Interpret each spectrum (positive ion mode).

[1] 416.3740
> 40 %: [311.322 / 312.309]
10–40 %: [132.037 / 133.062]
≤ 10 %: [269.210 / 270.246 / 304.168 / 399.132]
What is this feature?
The ion is C24H50NO4+. A better scan would help confirm this. RT = 30.1 min

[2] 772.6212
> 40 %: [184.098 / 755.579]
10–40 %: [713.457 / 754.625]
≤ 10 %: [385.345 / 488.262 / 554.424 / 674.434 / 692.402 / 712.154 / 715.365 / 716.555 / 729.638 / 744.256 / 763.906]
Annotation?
Best ion formula, uncertain: C44H87NO7P+. RT = 29.7 min

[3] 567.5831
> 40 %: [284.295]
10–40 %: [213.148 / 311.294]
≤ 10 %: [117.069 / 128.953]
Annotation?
Possibly a dimer of the ion at 284.295. Candidate ion formulas, none certain: C36H75N2O2+ 0.44. RT = 27.4 min

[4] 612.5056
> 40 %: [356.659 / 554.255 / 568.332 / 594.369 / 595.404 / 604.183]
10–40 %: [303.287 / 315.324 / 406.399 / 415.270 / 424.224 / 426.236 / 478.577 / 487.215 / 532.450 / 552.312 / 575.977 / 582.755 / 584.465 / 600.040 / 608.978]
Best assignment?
The ion is C32H70NO9+. A better scan would help confirm this. Much of the strong signal is not assigned to this ion. RT = 25.7 min

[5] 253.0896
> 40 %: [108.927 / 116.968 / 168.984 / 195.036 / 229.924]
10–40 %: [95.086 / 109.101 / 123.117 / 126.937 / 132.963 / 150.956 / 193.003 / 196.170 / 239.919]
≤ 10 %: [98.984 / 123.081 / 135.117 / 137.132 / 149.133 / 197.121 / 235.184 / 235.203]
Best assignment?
Low-mass fragments fit 149.133 C11H17+, 135.117 C10H15+, 123.117 C9H15+, 123.081 C8H11O+, 109.101 C8H13+, 95.086 C7H11+. RT = 25.7 min

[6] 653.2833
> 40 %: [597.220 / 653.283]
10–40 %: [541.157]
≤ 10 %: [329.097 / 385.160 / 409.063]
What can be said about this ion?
Precursor loses C4H8 to 597.220. Candidate ion formulas, none certain: C36H42N2NaO8+ 0.23. RT = 25.9 min

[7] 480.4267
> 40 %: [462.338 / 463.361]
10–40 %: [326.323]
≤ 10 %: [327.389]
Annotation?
Best ion formula, uncertain: C26H58NO6+. A better scan would help confirm this. Much of the strong signal is not assigned to this ion. RT = 27.5 min

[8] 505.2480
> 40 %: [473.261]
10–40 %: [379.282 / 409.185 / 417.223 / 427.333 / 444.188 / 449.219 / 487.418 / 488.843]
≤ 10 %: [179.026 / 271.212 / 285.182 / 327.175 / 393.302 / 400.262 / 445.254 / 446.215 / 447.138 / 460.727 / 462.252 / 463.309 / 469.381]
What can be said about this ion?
Best ion formula, uncertain: C24H43O7P2+. A better scan would help confirm this. RT = 24.8 min

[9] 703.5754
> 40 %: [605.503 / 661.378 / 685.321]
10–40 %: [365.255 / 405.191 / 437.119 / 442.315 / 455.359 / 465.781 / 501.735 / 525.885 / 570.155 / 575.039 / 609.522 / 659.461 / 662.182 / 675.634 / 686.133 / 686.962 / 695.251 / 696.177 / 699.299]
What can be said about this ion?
Best ion formula, uncertain: C39H80N2O6P+. RT = 29.8 min

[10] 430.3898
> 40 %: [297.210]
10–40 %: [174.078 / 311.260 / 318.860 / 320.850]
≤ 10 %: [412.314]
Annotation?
The ion is C25H52NO4+. A better scan would help confirm this. Much of the strong signal is not assigned to this ion. RT = 29.9 min

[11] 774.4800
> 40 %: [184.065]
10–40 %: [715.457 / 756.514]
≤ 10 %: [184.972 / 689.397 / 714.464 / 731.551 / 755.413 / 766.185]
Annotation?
Best ion formula, uncertain: C43H68NO11+. RT = 26.4 min

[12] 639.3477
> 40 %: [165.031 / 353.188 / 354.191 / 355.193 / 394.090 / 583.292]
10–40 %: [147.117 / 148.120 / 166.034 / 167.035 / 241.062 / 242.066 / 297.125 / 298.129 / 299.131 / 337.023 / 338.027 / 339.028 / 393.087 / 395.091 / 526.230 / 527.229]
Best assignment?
Low-mass fragments fit 147.117 C11H15+. RT = 25.3 min

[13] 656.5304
> 40 %: [133.086]
10–40 %: [117.091 [C6H13O2+] / 177.112]
≤ 10 %: [97.101 [C7H13+] / 111.117 [C8H15+] / 221.138 / 313.310 [C20H41O2+]]
Annotation?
[M+NH4]+ of C34H70O10; a weak lead is CCCCCCCCCCCCCCCCOCCOCCOCCOCCOCCOCCOCCOCCOCCO or something close to it. Likely class: Organooxygen compounds. Confidence 0.62. RT = 25.3 min.
Structure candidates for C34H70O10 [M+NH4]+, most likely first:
0.62 CCCCCCCCCCCCCCCCOCCOCCOCCOCCOCCOCCOCCOCCOCCO
0.38 not listed

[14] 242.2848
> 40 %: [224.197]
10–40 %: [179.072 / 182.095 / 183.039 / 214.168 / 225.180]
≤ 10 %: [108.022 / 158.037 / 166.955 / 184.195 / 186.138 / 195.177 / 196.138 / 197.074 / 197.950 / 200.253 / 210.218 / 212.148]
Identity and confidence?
Best ion formula, uncertain: C16H36N+. Much of the strong signal is not assigned to this ion. RT = 25.2 min

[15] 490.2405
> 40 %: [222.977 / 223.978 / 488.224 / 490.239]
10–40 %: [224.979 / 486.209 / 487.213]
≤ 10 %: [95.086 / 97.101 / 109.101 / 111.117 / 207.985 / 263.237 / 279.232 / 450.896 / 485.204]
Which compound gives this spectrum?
Low-mass fragments fit 109.101 C8H13+, 97.101 C7H13+, 95.086 C7H11+. RT = 29.6 min

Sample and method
Species: Homo sapiens
MS platform: LTQ Orbitrap Velos
Preparation in this study: MPLEx chloroform/methanol extraction of cell monolayers; lipid (organic) phase analysed by LC-MS/MS on an LTQ Orbitrap Velos, positive mode, C18 (HSST3) column.
Sample metadata: time: 0 h; strain: Calu-3; method: lipidomics LC-MS/MS, positive mode, C18 column, LTQ Orbitrap Velos; treatment: mock infection; material: cultured lung cells, lipid extract; extract: MPLEx chloroform/methanol, organic phase (lipids)
Study: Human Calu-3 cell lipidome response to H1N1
